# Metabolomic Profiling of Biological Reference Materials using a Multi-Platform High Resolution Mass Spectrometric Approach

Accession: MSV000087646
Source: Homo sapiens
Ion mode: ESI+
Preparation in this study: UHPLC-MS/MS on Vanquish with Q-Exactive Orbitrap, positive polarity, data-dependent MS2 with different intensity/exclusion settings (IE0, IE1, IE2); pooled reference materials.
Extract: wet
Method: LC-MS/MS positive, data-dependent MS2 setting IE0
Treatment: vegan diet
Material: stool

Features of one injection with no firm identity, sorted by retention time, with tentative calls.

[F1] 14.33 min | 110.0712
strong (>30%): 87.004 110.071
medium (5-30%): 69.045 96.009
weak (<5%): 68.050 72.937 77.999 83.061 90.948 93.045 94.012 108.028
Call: Ion formula probably C5H8N3+. A better scan would help confirm this. Some main peaks are unassigned, so the spectrum may be mixed.

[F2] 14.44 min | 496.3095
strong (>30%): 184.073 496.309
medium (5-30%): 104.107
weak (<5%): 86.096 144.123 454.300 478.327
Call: By mass alone: 104.107 C5H14NO+, 86.096 C5H12N+.

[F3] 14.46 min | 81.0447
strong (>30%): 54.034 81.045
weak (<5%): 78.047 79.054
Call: Likely formula C4H4N2 ([M+H]+, ion C4H5N2+). A better scan would help confirm this.
Ranked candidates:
Pyrimidine, c1cncnc1 as [M+H]+ (0.31)
1H-imidazol-5-ylmethanol, OCc1cnc[nH]1 as [M+H-H2O]+ (0.06)
Pyrazine, c1cnccn1 as [M+H]+ (0.03)
not listed (0.60)

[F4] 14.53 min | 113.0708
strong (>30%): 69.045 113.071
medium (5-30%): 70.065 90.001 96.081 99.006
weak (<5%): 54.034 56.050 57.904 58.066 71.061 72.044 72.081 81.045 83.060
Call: Likely formula C5H8N2O ([M+H]+, ion C5H9N2O+).
Ranked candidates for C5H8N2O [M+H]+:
OCCn1ccnc1 (0.45)
not listed (0.55)

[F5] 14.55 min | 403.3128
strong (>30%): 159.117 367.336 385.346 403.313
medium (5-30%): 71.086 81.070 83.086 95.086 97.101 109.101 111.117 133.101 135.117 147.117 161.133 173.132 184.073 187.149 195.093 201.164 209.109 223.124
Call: Losses from the precursor: HCl to 367.336. By mass alone: 159.117 C12H15+, 109.101 C8H13+, 95.086 C7H11+.

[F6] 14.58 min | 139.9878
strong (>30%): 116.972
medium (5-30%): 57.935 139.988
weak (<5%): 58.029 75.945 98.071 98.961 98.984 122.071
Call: Reads as inorganic or metal-containing ion.

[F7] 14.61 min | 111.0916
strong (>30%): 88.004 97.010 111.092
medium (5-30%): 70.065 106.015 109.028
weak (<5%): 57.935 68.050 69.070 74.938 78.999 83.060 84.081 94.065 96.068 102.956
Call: Composition C6H11N2+; not identified further. A better scan would help confirm this. Some main peaks are unassigned, so the spectrum may be mixed.

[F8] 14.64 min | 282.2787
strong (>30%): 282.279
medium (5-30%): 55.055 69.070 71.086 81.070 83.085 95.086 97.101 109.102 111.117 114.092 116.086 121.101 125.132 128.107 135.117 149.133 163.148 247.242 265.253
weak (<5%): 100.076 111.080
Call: A weak lead: FA 18:1 amide, C18H35NO, [M+H]+.

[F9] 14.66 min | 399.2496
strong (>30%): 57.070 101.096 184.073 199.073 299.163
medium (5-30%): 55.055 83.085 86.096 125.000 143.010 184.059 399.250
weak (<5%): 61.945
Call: Tentative formulas, best first: C18H40O7P+ (78% of fragment height). By mass alone: 101.096 C6H13O+, 83.085 C6H11+, 57.070 C4H9+.

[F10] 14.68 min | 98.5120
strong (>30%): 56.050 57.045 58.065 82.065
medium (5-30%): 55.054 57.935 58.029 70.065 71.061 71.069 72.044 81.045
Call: Not annotated.

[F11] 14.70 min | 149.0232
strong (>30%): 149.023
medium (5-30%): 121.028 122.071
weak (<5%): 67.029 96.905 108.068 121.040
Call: Composition C8H5O3+; not identified further.

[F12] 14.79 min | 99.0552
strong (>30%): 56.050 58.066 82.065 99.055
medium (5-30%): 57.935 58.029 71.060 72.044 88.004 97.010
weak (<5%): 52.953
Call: Likely formula C4H6N2O ([M+H]+, ion C4H7N2O+).

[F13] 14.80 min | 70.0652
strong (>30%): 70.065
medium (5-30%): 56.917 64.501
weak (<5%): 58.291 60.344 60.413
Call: Composition C4H8N+; not identified further. Possibly formed in the source.

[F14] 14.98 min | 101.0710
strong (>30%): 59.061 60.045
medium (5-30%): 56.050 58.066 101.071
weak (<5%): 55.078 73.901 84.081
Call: Ion formula probably C4H9N2O+.

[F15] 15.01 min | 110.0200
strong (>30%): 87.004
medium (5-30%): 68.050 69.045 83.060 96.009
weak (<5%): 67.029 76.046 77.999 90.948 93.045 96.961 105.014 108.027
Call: Reads as magnesium adduct ion (MgC2H4N3O+). A better scan would help confirm this.
